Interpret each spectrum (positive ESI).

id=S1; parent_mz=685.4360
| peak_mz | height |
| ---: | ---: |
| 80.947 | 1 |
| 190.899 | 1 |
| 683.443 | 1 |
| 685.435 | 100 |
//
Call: Ion formula C42H63NaO4P+; adduct and structure open. This ion alone may not settle the call. Retention 11.3 min.

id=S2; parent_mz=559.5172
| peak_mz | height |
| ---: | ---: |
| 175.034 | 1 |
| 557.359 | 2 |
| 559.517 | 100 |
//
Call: Likely inorganic or metal-containing ion. A better scan would help confirm this. Retention 11.5 min.

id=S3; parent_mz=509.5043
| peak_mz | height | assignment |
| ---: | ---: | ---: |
| 226.216 | 13 | C14H28NO+ |
| 227.219 | 3 |  |
| 243.244 | 3 |  |
| 253.263 | 14 | C16H33N2+ |
| 254.247 | 96 | C16H32NO+ |
| 255.251 | 23 |  |
| 271.275 | 18 | C16H35N2O+ |
| 272.280 | 4 |  |
| 281.295 | 14 | C18H37N2+ |
| 282.279 | 100 | C18H36NO+ |
| 283.281 | 21 |  |
| 299.306 | 13 | C18H39N2O+ |
| 300.307 | 5 |  |
| 309.326 | 2 |  |
| 310.311 | 16 | C20H40NO+ |
| 311.319 | 4 |  |
| 509.498 | 4 | precursor |
//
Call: Tentatively N-[2-(tetradecanoylamino)ethyl]hexadecanamide, CCCCCCCCCCCCCCCC(=O)NCCNC(=O)CCCCCCCCCCCCC or a related isomer (C32H64N2O2, [M+H]+). Retention 10.7 min.
Candidates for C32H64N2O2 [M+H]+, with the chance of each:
  N-[2-(tetradecanoylamino)ethyl]hexadecanamide, CCCCCCCCCCCCCCCC(=O)NCCNC(=O)CCCCCCCCCCCCC (0.50)
  none of these (0.50)

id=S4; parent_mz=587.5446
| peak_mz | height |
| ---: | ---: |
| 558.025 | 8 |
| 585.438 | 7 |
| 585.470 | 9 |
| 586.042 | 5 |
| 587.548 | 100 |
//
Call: Likely inorganic or metal-containing ion. A better scan would help confirm this. Retention 11.0 min.

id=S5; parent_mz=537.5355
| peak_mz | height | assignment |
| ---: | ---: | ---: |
| 281.294 | 16 | C18H37N2+ |
| 282.279 | 100 | C18H36NO+ |
| 283.282 | 21 |  |
| 284.286 | 2 |  |
| 299.305 | 22 | C18H39N2O+ |
| 300.308 | 4 |  |
| 537.535 | 3 | precursor |
//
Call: Tentatively N-[2-(hexadecanoylamino)ethyl]hexadecanamide, CCCCCCCCCCCCCCCC(=O)NCCNC(=O)CCCCCCCCCCCCCCC or a related isomer (C34H68N2O2, [M+H]+). Class: Fatty Acyls. Retention 11.5 min.
Candidates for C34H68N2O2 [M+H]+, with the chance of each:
  N-[2-(hexadecanoylamino)ethyl]hexadecanamide, CCCCCCCCCCCCCCCC(=O)NCCNC(=O)CCCCCCCCCCCCCCC (0.68)
  none of these (0.32)

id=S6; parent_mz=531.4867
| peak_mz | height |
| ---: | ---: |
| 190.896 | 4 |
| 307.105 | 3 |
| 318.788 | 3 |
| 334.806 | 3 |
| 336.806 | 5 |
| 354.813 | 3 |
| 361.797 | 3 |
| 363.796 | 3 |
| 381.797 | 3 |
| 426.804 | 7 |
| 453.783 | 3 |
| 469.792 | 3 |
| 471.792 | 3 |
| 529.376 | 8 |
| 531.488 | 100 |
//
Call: Ion formula C32H64N2NaO2+; adduct and structure open. This ion alone may not settle the call. Retention 10.7 min.

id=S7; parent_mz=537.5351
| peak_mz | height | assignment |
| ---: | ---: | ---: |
| 80.947 | 3 |  |
| 190.904 | 3 |  |
| 281.294 | 13 | C18H37N2+ |
| 282.280 | 100 | C18H36NO+ |
| 283.284 | 13 |  |
| 285.810 | 4 |  |
| 288.877 | 3 |  |
| 290.798 | 4 |  |
| 291.803 | 3 |  |
| 299.303 | 13 | C18H39N2O+ |
| 300.306 | 7 |  |
| 307.104 | 4 |  |
| 309.107 | 4 |  |
| 318.791 | 12 |  |
| 319.796 | 4 |  |
| 336.807 | 10 |  |
| 354.814 | 4 |  |
| 363.171 | 4 |  |
| 363.787 | 9 |  |
| 371.159 | 3 |  |
| 379.784 | 4 |  |
| 381.795 | 7 |  |
| 408.789 | 4 |  |
| 426.792 | 4 |  |
| 444.809 | 4 |  |
| 453.786 | 8 |  |
| 471.795 | 4 |  |
| 535.314 | 3 |  |
//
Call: Tentative composition C34H69N2O2+. A better scan would help confirm this. Retention 10.8 min.
Candidates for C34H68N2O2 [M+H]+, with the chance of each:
  N-[2-(hexadecanoylamino)ethyl]hexadecanamide, CCCCCCCCCCCCCCCC(=O)NCCNC(=O)CCCCCCCCCCCCCCC (0.28)
  2-hexyl-N-[2-(2-hexyldecanoylamino)ethyl]decanamide, CCCCCCCCC(CCCCCC)C(=O)NCCNC(=O)C(CCCCCC)CCCCCCCC (0.04)
  none of these (0.68)

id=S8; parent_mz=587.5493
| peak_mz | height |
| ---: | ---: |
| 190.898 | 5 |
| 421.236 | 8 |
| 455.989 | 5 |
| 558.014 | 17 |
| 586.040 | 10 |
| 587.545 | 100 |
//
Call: Ion formula C36H72N2NaO2+; adduct and structure open. This ion alone may not settle the call. Retention 10.5 min.

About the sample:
Sample origin: Acinonyx jubatus
MS platform: maXis
Method: C18 UHPLC, maXis Q-TOF, positive mode
Material: feces
Treatment: diet transition phase 3
Extract: 50% methanol
Study: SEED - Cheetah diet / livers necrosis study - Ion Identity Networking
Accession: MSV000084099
